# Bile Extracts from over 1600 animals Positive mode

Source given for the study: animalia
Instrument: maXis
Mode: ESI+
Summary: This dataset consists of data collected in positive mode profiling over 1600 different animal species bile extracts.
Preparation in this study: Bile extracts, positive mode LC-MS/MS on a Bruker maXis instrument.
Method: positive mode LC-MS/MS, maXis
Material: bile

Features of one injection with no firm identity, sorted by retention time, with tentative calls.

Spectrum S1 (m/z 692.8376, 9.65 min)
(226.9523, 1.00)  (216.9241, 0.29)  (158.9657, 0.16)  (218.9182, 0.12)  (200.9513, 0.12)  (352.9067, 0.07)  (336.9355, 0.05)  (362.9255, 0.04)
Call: Likely inorganic or metal-containing ion. (p = 0.80)

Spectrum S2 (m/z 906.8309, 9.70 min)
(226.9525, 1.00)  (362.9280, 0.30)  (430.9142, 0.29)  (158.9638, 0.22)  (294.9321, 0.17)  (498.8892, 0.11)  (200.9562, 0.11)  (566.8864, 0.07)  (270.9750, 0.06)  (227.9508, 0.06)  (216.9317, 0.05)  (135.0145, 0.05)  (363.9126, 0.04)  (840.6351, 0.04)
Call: Likely salt cluster ion: C13H13O26Na14+. A better scan would help confirm this. (p = 0.88)

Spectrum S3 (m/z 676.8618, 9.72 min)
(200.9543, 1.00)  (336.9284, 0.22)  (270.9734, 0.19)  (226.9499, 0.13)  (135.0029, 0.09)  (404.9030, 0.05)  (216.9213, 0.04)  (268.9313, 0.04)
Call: Likely inorganic or metal-containing ion. (p = 0.80)

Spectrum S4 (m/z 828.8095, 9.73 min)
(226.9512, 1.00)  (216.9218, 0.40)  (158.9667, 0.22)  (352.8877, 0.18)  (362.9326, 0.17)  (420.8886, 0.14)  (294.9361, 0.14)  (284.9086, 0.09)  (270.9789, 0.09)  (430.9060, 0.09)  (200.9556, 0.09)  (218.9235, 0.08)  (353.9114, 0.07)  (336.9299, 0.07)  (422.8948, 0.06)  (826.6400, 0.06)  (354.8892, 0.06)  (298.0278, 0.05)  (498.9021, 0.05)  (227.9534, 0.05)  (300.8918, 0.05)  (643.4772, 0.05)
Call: Likely salt cluster ion: C11H11O22ClNa13+. (p = 0.53)

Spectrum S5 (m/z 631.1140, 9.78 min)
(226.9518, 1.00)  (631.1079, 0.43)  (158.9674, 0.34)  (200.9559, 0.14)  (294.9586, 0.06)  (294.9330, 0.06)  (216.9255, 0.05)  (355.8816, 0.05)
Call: Likely inorganic or metal-containing ion. (p = 0.80)

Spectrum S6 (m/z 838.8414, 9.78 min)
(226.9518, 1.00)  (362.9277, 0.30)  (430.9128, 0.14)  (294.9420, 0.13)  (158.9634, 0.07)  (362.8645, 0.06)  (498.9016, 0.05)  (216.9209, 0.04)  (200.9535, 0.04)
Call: Likely salt cluster ion: C12H8O20F6Na11+. (p = 0.89)

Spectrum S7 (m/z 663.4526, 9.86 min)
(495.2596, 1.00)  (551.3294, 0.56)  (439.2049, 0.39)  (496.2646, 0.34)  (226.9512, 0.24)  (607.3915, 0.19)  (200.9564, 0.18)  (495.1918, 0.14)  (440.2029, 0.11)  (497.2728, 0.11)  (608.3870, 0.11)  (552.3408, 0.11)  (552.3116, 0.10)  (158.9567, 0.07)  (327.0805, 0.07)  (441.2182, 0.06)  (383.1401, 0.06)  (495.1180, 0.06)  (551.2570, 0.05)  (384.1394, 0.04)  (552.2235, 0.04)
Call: [M+H]+ of C42H63O4P, probably Tris(2,4-di-tert-butylphenyl)phosphate, CC(C)(C)c1ccc(OP(=O)(Oc2ccc(C(C)(C)C)cc2C(C)(C)C)Oc2ccc(C(C)(C)C)cc2C(C)(C)C)c(C(C)(C)C)c1. Much of the strong signal is not assigned to this ion.

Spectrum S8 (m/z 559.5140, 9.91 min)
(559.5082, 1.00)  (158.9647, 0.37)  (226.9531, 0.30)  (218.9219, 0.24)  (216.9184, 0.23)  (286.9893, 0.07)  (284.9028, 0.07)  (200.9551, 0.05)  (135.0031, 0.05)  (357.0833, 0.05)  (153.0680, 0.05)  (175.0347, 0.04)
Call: Likely inorganic or metal-containing ion. (p = 0.80)

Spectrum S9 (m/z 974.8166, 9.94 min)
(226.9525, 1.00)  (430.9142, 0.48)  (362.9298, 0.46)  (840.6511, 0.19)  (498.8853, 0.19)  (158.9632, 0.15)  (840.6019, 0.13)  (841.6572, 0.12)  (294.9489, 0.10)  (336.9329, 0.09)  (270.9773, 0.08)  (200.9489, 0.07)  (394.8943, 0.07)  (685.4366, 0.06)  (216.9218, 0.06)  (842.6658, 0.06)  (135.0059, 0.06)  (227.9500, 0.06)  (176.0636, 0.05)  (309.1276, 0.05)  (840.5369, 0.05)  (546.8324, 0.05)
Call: Best ion formula, uncertain: C63H108NO6+. Much of the strong signal is not assigned to this ion.

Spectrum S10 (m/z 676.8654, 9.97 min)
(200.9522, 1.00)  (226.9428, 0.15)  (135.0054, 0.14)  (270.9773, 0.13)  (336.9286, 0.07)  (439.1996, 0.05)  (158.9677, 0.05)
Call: Likely inorganic or metal-containing ion. (p = 0.80)

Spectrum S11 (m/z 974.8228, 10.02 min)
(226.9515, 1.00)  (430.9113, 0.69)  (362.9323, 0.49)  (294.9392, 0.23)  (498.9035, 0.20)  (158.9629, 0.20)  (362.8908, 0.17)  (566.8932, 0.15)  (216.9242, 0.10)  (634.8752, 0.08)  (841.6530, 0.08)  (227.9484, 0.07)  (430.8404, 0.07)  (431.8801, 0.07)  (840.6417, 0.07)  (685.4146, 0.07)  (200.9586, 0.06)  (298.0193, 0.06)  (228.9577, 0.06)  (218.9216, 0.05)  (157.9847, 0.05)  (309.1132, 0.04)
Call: Best ion formula, uncertain: C63H108NO6+. A better scan would help confirm this. Much of the strong signal is not assigned to this ion.

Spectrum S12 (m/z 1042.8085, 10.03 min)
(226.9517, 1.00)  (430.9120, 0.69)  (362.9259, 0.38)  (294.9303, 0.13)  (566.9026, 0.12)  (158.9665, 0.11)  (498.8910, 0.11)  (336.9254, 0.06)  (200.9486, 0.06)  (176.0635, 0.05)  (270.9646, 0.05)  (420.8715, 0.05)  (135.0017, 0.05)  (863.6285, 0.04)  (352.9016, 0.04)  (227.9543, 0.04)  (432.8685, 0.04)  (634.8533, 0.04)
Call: Best ion formula, uncertain: C64H109NNaO8+. Another ion of the same compound would help confirm this. Much of the strong signal is not assigned to this ion.

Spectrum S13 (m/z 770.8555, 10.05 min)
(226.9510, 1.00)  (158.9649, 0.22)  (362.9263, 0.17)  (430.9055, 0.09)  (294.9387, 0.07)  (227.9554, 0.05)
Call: Likely salt cluster ion: C11H7O18F6Na10+. A better scan would help confirm this. (p = 0.88)

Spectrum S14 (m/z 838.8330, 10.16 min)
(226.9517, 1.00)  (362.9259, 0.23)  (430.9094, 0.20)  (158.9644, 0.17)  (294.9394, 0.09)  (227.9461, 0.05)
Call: Likely salt cluster ion: C9H8O17F12P2Na7+. (p = 0.76)

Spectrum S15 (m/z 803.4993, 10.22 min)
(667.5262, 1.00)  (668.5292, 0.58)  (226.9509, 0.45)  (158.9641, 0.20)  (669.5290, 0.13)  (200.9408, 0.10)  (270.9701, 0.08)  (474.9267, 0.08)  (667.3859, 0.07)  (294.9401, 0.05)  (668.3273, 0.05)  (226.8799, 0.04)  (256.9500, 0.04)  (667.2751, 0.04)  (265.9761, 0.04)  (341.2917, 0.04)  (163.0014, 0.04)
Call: Best ion formula, uncertain: C44H77KO8P+. Another ion of the same compound would help confirm this.

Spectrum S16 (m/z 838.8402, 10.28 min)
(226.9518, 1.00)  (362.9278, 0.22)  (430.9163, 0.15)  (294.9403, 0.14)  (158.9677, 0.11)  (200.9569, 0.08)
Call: Likely salt cluster ion: C12H8O20F6Na11+. (p = 0.89)

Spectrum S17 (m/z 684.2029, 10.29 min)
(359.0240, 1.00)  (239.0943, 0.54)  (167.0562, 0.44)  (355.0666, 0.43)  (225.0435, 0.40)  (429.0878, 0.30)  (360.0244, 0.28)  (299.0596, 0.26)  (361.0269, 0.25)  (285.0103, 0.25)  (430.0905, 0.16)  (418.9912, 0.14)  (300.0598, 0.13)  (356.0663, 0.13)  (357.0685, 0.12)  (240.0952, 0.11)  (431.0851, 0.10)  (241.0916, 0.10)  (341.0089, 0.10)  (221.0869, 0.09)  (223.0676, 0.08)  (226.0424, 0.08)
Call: Likely siloxane background ion. (p = 0.95)

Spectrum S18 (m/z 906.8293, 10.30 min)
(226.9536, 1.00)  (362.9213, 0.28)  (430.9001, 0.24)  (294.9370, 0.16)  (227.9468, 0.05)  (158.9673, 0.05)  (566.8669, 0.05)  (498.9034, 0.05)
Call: Likely salt cluster ion: C13H13O26Na14+. A better scan would help confirm this. (p = 0.88)

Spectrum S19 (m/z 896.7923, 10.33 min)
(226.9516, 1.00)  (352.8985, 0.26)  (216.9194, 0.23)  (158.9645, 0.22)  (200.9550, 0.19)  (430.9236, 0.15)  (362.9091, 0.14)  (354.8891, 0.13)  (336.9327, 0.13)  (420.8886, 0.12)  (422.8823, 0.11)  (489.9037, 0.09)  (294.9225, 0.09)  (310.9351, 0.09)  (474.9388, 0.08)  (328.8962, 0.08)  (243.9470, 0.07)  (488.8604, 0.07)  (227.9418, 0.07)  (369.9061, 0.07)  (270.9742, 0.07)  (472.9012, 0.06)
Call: Likely salt cluster ion: C12H12O24ClNa14+. A better scan would help confirm this. (p = 0.84)

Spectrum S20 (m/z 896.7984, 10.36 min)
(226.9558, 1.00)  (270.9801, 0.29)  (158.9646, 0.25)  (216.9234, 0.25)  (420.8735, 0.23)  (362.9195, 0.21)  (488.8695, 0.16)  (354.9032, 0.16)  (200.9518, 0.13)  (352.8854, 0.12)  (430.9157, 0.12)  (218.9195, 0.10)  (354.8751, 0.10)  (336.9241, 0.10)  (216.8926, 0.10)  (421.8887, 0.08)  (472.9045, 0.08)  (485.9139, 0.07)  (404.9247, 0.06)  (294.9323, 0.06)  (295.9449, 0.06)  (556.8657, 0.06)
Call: Likely salt cluster ion: C12H12O24ClNa14+. A better scan would help confirm this. (p = 0.84)

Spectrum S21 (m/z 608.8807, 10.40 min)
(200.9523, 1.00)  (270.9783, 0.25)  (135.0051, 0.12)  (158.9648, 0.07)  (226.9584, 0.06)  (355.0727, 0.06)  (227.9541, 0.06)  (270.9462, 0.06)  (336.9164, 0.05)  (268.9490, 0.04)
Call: Likely inorganic or metal-containing ion. (p = 0.80)

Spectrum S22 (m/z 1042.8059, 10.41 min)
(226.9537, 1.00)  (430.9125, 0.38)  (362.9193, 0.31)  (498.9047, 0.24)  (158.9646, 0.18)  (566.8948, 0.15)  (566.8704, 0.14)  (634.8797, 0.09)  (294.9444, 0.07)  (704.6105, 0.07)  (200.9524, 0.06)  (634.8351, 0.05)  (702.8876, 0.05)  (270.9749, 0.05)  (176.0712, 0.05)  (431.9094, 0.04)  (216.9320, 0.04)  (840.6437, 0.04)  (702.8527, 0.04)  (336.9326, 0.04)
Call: Likely salt cluster ion: C15H11O26F6Na14+. (p = 0.94)
